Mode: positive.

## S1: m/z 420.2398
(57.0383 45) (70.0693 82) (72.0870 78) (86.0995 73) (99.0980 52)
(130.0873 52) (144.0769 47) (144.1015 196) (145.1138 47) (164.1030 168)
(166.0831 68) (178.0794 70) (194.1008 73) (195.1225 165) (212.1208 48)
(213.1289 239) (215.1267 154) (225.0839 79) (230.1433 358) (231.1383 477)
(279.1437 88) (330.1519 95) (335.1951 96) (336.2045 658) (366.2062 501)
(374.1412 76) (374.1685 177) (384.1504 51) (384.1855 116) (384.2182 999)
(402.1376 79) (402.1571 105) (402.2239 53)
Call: Tentative composition C23H34NO6+. Estimated probability 0.57. tR 659 s.
Peak formulas, by exact mass: 384.2182 C23H30NO4+ loss of 2 H2O | 366.2062 C23H28NO3+ loss of 3 H2O | 231.1383 C15H19O2+ | 213.1289 C15H17O+ | 195.1225 C8H19O5+ | 144.1015 C7H14NO2+ | 130.0873 C6H12NO2+
Candidates for C23H33NO6 [M+H]+, with the chance of each: CC12CCC3C(CCC4(O)CC(O)CCC34C=NO)C1(O)CCC2C1=CC(=O)OC1 0.29 | Strophanthidin oxime, CC12CCC3C(CCC4(O)CC(O)CCC34C=NO)C1(O)CCC2C1=COC(=O)C1 0.13 | something else 0.58

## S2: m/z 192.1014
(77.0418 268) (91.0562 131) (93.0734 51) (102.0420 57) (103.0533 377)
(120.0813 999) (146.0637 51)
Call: The ion is C11H14NO2+. This scan alone may not settle the call. Estimated probability 0.93. tR 661 s.
Peak formulas, by exact mass: 120.0813 C8H10N+ loss of C3H4O2

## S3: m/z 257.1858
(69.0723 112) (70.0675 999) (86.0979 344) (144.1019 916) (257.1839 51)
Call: C13H25N2O3+; most likely C13H24N2O3 as [M+H]+. No structure assigned. Much of the strong signal is not assigned to this ion. tR 662 s.

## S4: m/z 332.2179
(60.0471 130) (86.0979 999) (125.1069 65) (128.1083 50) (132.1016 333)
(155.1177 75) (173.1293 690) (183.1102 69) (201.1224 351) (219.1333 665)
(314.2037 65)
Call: The ion is C15H30N3O5+. Estimated probability 1.00. tR 662 s.
Peak formulas, by exact mass: 219.1333 C9H19N2O4+ | 173.1293 C8H17N2O2+ | 155.1177 C8H15N2O+ | 132.1016 C6H14NO2+ | 128.1083 C7H14NO+ | 125.1069 C7H13N2+

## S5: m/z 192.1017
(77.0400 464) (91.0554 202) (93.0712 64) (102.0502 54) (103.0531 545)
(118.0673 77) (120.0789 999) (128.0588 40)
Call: The ion is C11H14NO2+. This scan alone may not settle the call. tR 663 s.

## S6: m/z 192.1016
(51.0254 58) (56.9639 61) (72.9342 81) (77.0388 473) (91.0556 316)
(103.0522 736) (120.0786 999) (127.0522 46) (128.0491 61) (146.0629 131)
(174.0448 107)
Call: The ion is C11H14NO2+. This scan alone may not settle the call. Much of the strong signal is not assigned to this ion. tR 664 s.

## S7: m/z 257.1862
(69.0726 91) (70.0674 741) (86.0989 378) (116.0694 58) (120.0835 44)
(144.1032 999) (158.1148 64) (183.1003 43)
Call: Tentative composition C13H25N2O3+. The call may need more than this one scan. Much of the strong signal is not assigned to this ion. tR 666 s.

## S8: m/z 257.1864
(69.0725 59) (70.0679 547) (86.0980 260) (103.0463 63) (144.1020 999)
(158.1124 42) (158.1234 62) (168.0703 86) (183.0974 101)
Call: Tentative composition C13H25N2O3+. The call may need more than this one scan. Estimated probability 0.69. tR 667 s.
Peak formulas, by exact mass: 144.1020 C7H14NO2+

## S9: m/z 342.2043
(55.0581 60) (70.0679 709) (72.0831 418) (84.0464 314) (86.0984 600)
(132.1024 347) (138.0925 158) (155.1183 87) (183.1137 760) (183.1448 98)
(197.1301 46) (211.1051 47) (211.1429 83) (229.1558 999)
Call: Tentative composition C16H28N3O5+. This scan alone may not settle the call. Estimated probability 0.88. tR 667 s.
Peak formulas, by exact mass: 229.1558 C11H21N2O3+ | 197.1301 C10H17N2O2+ | 183.1137 C9H15N2O2+ | 155.1183 C8H15N2O+ | 138.0925 C8H12NO+ | 132.1024 C6H14NO2+
Candidates for C16H27N3O5 [M+H]+, with the chance of each: CC(C)CC(NC(=O)C(NC(=O)C1CCC(=O)N1)C(C)C)C(=O)O (in silico) 0.07 | CCC(C)C(NC(=O)C(NC(=O)C1CCC(=O)N1)C(C)C)C(=O)O (in silico) 0.03 | something else 0.90

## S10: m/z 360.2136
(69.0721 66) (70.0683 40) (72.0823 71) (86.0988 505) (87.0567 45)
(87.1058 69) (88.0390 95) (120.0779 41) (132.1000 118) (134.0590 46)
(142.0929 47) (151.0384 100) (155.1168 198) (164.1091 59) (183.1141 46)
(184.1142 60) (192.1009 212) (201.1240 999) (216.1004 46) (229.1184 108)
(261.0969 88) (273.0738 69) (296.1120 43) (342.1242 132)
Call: Tentative composition C16H30N3O6+. Estimated probability 0.54. tR 667 s.
Peak formulas, by exact mass: 229.1184 C10H17N2O4+ | 201.1240 C9H17N2O3+ | 183.1141 C9H15N2O2+ | 120.0779 C3H10N3O2+ | 88.0390 C3H6NO2+
Candidates for C16H29N3O6 [M+H]+, with the chance of each: Ile-Asp-Ile, CCC(C)C(N)C(=O)NC(CC(=O)O)C(=O)NC(C(=O)O)C(C)CC 0.13 | Asp-Ile-Ile, CCC(C)C(NC(=O)C(NC(=O)C(N)CC(=O)O)C(C)CC)C(=O)O 0.08 | Leu-Asp-Leu, CC(C)CC(N)C(=O)NC(CC(=O)O)C(=O)NC(CC(C)C)C(=O)O 0.06 | Asp-Ile-Leu, CCC(C)C(NC(=O)C(N)CC(=O)O)C(=O)NC(CC(C)C)C(=O)O 0.05 | Ile-Asp-Leu, CCC(C)C(N)C(=O)NC(CC(=O)O)C(=O)NC(CC(C)C)C(=O)O 0.05 | something else 0.63

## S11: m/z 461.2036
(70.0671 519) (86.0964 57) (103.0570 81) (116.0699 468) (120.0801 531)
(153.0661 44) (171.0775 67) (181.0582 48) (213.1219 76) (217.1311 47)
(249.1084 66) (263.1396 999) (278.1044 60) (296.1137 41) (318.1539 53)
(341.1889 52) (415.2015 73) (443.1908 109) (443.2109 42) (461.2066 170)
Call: C22H29N4O7+; most likely C22H28N4O7 as [M+H]+. No structure assigned. Estimated probability 0.86. tR 668 s.
Peak formulas, by exact mass: 461.2066 C22H29N4O7+ (precursor) | 443.1908 C22H27N4O6+ loss of H2O | 415.2015 C21H27N4O5+ loss of CH2O2 | 341.1889 C20H25N2O3+ | 296.1137 C14H18NO6+ | 278.1044 C14H16NO5+ | 263.1396 C14H19N2O3+ | 249.1084 C9H17N2O6+ | 217.1311 C8H17N4O3+ | 171.0775 C7H11N2O3+ | 153.0661 C7H9N2O2+ | 120.0801 C8H10N+ | 86.0964 C5H12N+

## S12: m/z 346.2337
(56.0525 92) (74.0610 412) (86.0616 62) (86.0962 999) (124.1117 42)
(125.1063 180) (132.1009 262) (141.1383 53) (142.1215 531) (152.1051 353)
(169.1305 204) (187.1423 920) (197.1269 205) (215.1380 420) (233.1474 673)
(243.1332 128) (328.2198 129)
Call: The ion is C16H32N3O5+. This scan alone may not settle the call. tR 670 s.

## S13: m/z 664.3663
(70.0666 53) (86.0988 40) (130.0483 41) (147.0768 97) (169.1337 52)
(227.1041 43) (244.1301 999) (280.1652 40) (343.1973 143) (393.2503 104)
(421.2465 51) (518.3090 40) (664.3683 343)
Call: C31H50N7O9+; most likely C31H49N7O9 as [M+H]+. No structure assigned. Estimated probability 0.86. tR 671 s.
Peak formulas, by exact mass: 664.3683 C31H50N7O9+ (precursor) | 280.1652 C14H22N3O3+ | 169.1337 C9H17N2O+ | 147.0768 C5H11N2O3+

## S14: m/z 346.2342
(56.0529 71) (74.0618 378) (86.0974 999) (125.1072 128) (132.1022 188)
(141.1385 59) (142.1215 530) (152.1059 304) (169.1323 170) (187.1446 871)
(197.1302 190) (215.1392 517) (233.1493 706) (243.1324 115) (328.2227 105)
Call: Tentatively Thr-Leu-Ile, CCC(C)C(NC(=O)C(CC(C)C)NC(=O)C(N)C(C)O)C(=O)O or a related isomer (C16H31N3O5, [M+H]+). Likely class: Polypeptides. Estimated probability 0.52. tR 671 s.
Peak formulas, by exact mass: 328.2227 C16H30N3O4+ loss of H2O | 233.1493 C10H21N2O4+ | 215.1392 C10H19N2O3+ | 197.1302 C10H17N2O2+ | 187.1446 C9H19N2O2+ | 141.1385 C8H17N2+ | 132.1022 C6H14NO2+ | 125.1072 C7H13N2+ | 86.0974 C5H12N+
Candidates for C16H31N3O5 [M+H]+, with the chance of each: Thr-Ile-Ile, CCC(C)C(NC(=O)C(NC(=O)C(N)C(C)O)C(C)CC)C(=O)O 0.13 | Thr-Ile-Leu, CCC(C)C(NC(=O)C(N)C(C)O)C(=O)NC(CC(C)C)C(=O)O 0.07 | Thr-Leu-Ile, CCC(C)C(NC(=O)C(CC(C)C)NC(=O)C(N)C(C)O)C(=O)O 0.05 | something else 0.75

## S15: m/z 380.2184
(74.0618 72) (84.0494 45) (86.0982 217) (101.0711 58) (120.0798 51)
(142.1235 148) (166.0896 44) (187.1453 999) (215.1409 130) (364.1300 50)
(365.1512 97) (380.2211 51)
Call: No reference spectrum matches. No confident formula. Fragments with one fitting formula: 142.1235 C8H16NO+, 101.0711 C4H9N2O+. tR 671 s.

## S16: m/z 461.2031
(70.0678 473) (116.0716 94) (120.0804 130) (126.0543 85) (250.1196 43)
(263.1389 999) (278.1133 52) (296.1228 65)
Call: C22H29N4O7+; most likely C22H28N4O7 as [M+H]+. No structure assigned. Estimated probability 0.88. tR 673 s.
Peak formulas, by exact mass: 278.1133 C13H16N3O4+ | 263.1389 C14H19N2O3+ | 250.1196 C12H16N3O3+ | 120.0804 C8H10N+ | 116.0716 C5H10NO2+

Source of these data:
Source given for the study: vinegar
Mass spectrometer: Agilent 5977B,  TripleTOF5600
Sample metadata: material: commercial vinegar
Study: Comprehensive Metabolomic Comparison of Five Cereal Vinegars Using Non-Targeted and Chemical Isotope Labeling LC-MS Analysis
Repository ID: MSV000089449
